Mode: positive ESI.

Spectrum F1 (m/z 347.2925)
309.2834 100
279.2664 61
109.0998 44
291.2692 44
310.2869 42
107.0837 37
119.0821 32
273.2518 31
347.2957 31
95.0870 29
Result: Formula: undetermined. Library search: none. RT = 17.8 min

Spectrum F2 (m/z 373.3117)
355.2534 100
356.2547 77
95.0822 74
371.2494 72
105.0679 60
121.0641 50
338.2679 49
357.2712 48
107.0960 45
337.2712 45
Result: Formula: undetermined. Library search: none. RT = 18.2 min

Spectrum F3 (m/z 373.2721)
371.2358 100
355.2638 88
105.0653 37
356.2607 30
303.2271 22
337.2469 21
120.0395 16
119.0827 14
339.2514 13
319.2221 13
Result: Tentative composition C24H37O3+. This ion alone may not settle the call. Some main peaks are unassigned, so the spectrum may be mixed. RT = 17.6 min

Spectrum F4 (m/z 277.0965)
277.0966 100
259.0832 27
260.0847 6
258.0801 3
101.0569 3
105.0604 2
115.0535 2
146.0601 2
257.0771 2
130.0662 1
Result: Small ions: 115.0535 C9H7+. Tentative formulas, best first: C9H17N4O4S+ (57% of fragment height). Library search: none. RT = 17.9 min

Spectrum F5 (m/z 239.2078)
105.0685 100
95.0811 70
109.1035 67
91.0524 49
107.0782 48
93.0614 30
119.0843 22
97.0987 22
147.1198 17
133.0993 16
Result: Formula: undetermined. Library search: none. RT = 18.1 min

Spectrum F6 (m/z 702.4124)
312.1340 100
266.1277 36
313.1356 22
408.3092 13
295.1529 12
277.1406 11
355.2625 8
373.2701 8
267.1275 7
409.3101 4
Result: Tentative formulas, best first: C39H61NO8P+ (100% of fragment height). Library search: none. RT = 18.5 min

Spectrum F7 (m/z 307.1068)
275.0815 100 C17H11N2O2+
307.1076 94 C18H15N2O3+ (precursor)
276.0846 24
129.0525 8
128.0458 7
130.0623 5
133.0512 5
Result: Ion C18H15N2O3+, likely [M+H]+ of C18H14N2O3; structure open. RT = 18.3 min

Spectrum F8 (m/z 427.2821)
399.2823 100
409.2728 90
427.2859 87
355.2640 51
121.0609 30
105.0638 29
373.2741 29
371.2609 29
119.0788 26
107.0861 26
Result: Small ions: 107.0861 C8H11+. Formula: undetermined. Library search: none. RT = 17.4 min

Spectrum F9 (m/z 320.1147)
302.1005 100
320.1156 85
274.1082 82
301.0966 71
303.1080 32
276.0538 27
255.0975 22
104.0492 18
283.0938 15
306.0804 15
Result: Losses from the precursor: CH2O2 to 274.1082. Small ions: 104.0492 C7H6N+. Formula: undetermined. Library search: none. RT = 18.4 min

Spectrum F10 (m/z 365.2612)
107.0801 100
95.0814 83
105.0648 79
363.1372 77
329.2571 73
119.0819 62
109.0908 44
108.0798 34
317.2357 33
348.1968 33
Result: Small ions: 108.0798 C7H10N+, 107.0801 C3H11N2O2+, 105.0648 C3H9N2O2+. Formula: undetermined. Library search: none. RT = 18.2 min

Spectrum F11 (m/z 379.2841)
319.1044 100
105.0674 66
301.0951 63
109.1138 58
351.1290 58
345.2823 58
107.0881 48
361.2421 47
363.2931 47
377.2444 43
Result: Tentative composition C23H39O4+. Some main peaks are unassigned, so the spectrum may be mixed. RT = 18.8 min

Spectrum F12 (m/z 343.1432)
343.1426 100 C22H19N2O2+ (precursor)
269.1052 22 C19H13N2+
268.0976 17 C19H12N2+•
325.1306 17 C22H17N2O+
267.0887 10 C19H11N2+
313.0950 5 C20H13N2O2+
270.1057 4
326.1344 4
281.1078 3 C20H13N2+
255.0904 2 C18H11N2+
Result: Tentative composition C22H19N2O2+. RT = 17.7 min.
Possible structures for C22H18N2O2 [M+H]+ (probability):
- 14% 3-[2-(acridin-9-ylamino)phenyl]propanoic acid, O=C(O)CCc1ccccc1Nc1c2ccccc2nc2ccccc12
- 6% 3-[3-(acridin-9-ylamino)phenyl]propanoic acid, O=C(O)CCc1cccc(Nc2c3ccccc3nc3ccccc23)c1
- 3% ethyl 5-(6-aminonaphthalen-1-yl)quinoline-2-carboxylate, CCOC(=O)c1ccc2c(-c3cccc4cc(N)ccc34)cccc2n1
- 77% not listed

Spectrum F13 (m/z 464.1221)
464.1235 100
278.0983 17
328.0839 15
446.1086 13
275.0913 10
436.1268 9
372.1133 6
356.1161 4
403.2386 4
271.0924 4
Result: Losses from the precursor: H2O to 446.1086, CO to 436.1268. Tentative formulas, best first: C25H19N3NaO5+ (92% of fragment height). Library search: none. RT = 18.6 min

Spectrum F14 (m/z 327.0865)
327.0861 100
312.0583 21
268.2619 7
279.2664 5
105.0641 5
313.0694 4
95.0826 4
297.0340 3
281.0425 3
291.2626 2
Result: Tentative composition C18H15O6+. RT = 17.3 min

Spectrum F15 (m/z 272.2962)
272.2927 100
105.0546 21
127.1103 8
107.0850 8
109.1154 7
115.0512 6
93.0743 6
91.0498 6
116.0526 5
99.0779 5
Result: Formula: undetermined. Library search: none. RT = 18.2 min

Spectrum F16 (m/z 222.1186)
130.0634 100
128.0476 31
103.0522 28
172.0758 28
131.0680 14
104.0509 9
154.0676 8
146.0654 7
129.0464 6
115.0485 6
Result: Small ions: 115.0485 C4H7N2O2+. Formula: undetermined. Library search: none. RT = 18.1 min

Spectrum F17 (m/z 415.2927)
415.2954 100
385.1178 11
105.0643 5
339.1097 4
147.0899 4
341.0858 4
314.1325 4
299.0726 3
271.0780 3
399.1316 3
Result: Small ions: 105.0643 C3H9N2O2+. Formula: undetermined. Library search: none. RT = 17.5 min

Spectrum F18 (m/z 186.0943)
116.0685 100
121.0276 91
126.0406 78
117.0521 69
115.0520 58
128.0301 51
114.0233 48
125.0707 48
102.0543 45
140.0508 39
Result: Losses from the precursor: C2H6O to 140.0508. Formula: undetermined. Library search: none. RT = 18.8 min

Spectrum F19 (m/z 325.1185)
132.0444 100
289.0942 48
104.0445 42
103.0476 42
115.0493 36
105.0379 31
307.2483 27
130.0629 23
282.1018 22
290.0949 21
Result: Ion C18H17N2O4+, likely [M+H]+ of C18H16N2O4; structure open. RT = 17.5 min

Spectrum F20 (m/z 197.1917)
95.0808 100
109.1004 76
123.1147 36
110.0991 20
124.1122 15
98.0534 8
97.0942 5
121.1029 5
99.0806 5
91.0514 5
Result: Small ions: 99.0806 C6H11O+. Formula: undetermined. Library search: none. RT = 17.4 min

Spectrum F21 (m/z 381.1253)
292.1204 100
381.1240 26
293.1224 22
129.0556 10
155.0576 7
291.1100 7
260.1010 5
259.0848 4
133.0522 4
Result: Tentative formulas, best first: C21H21N2O3S+ (76% of fragment height). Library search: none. RT = 18.3 min

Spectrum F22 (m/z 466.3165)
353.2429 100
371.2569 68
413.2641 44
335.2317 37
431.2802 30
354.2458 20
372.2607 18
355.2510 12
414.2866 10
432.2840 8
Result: Tentative composition C26H44NO6+. A better scan would help confirm this. RT = 18.0 min

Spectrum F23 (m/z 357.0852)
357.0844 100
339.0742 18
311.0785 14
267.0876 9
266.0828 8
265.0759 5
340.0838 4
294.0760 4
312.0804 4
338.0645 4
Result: Reads as metal adduct ion. RT = 17.8 min

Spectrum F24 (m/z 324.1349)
324.1342 100 C18H18N3O3+ (precursor)
268.0690 65 C14H10N3O3+
278.1275 19 C17H16N3O+
167.0605 11 C11H7N2+
296.1409 11
140.0500 11 C10H6N+
269.0763 9 C14H11N3O3+•
279.1311 6
98.9817 5
212.0819 3 C12H10N3O+
Result: Tentative composition C18H18N3O3+. RT = 18.6 min

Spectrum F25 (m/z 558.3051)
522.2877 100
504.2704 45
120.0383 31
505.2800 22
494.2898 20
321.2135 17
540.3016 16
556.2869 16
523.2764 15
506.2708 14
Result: Tentative composition C31H44NO8+. RT = 18.6 min

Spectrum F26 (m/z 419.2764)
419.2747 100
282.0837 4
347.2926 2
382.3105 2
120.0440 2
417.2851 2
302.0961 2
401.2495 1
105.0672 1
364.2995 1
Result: Formula: undetermined. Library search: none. RT = 18.8 min

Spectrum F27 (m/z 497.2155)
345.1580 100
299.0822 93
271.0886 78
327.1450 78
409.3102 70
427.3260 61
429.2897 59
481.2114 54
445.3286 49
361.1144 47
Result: Formula: undetermined. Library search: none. RT = 18.2 min

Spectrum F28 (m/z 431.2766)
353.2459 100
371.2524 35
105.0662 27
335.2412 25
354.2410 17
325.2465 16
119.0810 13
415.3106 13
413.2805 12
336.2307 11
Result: Losses from the precursor: C2H4O2 to 371.2524. Formula: undetermined. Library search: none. RT = 18.0 min

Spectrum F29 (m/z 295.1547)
121.0276 100 C7H5O2+
149.0221 84 C8H5O3+
279.0733 26
293.1046 7
280.0797 7
95.0776 7
107.0867 6
105.0780 6
111.0488 6
93.0325 5 C6H5O+
Result: Ion C16H23O5+, likely [M+H]+ of C16H22O5; structure open. Class: Benzene and substituted derivatives. RT = 18.5 min.
Possible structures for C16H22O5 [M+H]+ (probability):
- 11% Mono(2-ethyl-5-hydroxyhexyl)phthalate, CCC(CCC(C)O)COC(=O)c1ccccc1C(=O)O
- 89% not listed

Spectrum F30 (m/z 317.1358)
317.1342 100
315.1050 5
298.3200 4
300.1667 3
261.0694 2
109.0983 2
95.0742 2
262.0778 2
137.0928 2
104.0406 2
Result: Ion formula C16H22NaO5+; adduct and structure open. This ion alone may not settle the call. RT = 18.5 min

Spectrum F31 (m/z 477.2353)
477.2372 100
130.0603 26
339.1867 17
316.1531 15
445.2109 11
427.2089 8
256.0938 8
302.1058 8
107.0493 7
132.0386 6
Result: Small ions: 107.0493 C7H7O+. Formula: undetermined. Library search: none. RT = 18.3 min

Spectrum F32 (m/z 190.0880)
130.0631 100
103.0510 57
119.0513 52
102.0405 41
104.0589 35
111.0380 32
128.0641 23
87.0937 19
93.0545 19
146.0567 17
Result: Formula: undetermined. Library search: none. RT = 18.1 min

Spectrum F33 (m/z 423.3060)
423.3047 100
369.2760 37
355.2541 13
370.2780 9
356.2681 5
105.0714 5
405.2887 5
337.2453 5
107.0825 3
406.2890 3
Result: Formula: undetermined. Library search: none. RT = 18.0 min

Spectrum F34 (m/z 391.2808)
355.2610 100 C24H35O2+
356.2643 26
105.0681 13
337.2461 12
107.0877 10
255.2067 9
357.2735 7
91.0480 6
389.2528 6
372.1241 6
Result: Ion C24H39O4+, likely [M+H]+ of C24H38O4; structure open. Class: Steroids and steroid derivatives. A better scan would help confirm this. RT = 17.5 min.
Possible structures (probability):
- 7% cholic acid, CC(CCC(=O)O)C1CCC2C3C(O)CC4CC(O)CCC4(C)C3CC(O)C12C as [M+H-H2O]+
- 4% 3a,7k-chenodeoxy-cholic-acid, CC(CCC(=O)O)C1CCC2C3C(=O)CC4CC(O)CCC4(C)C3CCC12C as [M+H]+
- 89% not listed

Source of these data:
Source: Streptomyces
Acquired on: micrOTOF-Q II
Preparation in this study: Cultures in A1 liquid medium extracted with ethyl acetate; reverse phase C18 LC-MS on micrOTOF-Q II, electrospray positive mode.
This injection: method: C18 reverse phase, ESI positive, micrOTOF-Q II; extract: ethyl acetate; medium: A1 liquid medium; insecticidal activity class: C; material: bacterial culture extract; setting: deep sea
Data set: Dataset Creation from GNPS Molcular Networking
